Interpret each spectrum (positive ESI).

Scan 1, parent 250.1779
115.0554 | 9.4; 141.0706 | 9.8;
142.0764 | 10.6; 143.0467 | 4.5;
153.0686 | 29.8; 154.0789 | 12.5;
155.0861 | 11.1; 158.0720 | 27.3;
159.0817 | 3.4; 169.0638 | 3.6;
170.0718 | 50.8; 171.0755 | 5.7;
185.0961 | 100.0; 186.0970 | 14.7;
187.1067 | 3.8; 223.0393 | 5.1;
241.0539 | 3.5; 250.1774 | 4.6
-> The ion is C13H25NNaO2+. Another ion of the same compound would help confirm this. Much of the strong signal is not assigned to this ion. Observed at 5.5 min.

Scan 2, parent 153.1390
80.0491 | 2.0 = C5H6N+ (loss of C4H11N); 96.0806 | 11.3 = C6H10N+ (loss of C3H7N);
99.0849 | 2.0; 111.0903 | 3.1;
123.0941 | 2.8; 124.0943 | 2.0;
125.1074 | 6.1 = C7H13N2+ (loss of C2H4); 136.1057 | 2.6;
153.1383 | 100.0 = precursor
-> The ion is C9H17N2+. This scan alone may not settle the call. Estimated probability 0.97. Observed at 13.1 min.

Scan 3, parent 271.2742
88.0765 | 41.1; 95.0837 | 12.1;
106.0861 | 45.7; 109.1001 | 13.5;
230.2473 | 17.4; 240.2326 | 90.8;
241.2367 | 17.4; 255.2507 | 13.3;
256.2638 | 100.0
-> The ion is C16H35N2O+. This scan alone may not settle the call. Observed at 5.7 min.

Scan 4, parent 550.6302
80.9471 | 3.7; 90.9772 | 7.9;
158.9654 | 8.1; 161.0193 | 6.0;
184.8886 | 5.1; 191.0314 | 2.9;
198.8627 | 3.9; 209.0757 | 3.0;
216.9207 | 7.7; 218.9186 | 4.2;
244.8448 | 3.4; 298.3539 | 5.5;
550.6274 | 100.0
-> Likely inorganic or metal-containing ion. Estimated probability 0.80. Observed at 13.1 min.

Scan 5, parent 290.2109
83.0487 | 6.4 = C5H7O+; 137.0605 | 20.7 = C8H9O2+ (loss of C10H19N);
145.1036 | 5.0; 151.0739 | 7.7;
163.0759 | 7.2 = C10H11O2+ (loss of C8H17N); 175.1120 | 5.0 = C12H15O+ (loss of C6H13NO);
191.1053 | 8.6; 193.1223 | 20.2 = C12H17O2+ (loss of C6H11N);
203.1084 | 24.6; 205.1216 | 5.4 = C13H17O2+ (loss of C5H11N);
207.1384 | 20.0 = C13H19O2+ (loss of C5H9N); 208.1406 | 5.7;
229.1213 | 5.5; 232.1320 | 10.3 = C14H18NO2+ (loss of C4H10);
249.1895 | 6.7; 273.1837 | 20.3 = C18H25O2+ (loss of NH3);
288.1932 | 9.9; 290.2114 | 100.0 = precursor
-> Tentative composition C18H28NO2+. Estimated probability 0.76. Observed at 13.1 min.

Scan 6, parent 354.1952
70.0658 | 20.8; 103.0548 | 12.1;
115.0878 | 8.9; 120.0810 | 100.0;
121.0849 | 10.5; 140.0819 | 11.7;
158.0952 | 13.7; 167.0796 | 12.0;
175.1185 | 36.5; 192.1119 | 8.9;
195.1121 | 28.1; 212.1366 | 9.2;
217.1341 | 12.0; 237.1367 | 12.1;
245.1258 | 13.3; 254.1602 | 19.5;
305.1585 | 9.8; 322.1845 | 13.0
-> Small ions: 140.0819 C6H10N3O+, 120.0810 C8H10N+, 103.0548 C8H7+, 70.0658 C4H8N+. Observed at 3.7 min.

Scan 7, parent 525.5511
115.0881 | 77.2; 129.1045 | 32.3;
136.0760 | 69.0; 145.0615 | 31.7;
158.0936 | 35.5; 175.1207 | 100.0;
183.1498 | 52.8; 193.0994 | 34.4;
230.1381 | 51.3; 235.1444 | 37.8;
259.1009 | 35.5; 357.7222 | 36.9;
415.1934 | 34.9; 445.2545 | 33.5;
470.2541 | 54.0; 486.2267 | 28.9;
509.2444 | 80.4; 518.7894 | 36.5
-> Small ions: 136.0760 C8H10NO+. Observed at 3.7 min.

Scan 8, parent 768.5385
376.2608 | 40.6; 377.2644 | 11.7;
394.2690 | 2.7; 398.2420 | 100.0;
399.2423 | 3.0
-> [2M+NH4]+ of C21H33N3O3; best candidate, uncertain: CC(C)(C)C(=O)Nc1cc(NC(=O)C(C)(C)C)cc(NC(=O)C(C)(C)C)c1. Another ion of the same compound would help confirm this. Estimated probability 0.65. Observed at 6.1 min.

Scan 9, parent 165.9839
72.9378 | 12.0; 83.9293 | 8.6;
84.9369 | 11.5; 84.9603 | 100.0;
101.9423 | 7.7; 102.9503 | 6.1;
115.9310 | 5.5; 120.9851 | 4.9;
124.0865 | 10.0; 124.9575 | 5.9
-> Likely inorganic or metal-containing ion. Estimated probability 0.80. Observed at 13.5 min.

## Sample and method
Organism: Homo sapiens
Mass spectrometer: maXis
Method: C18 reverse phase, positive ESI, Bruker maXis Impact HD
Material: blood plasma
Extract: ethanol-water (9:1)
Clinical group: depression
Project: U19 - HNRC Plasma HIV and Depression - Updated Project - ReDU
Keywords: HNRC, Plasma, HIV, Depression
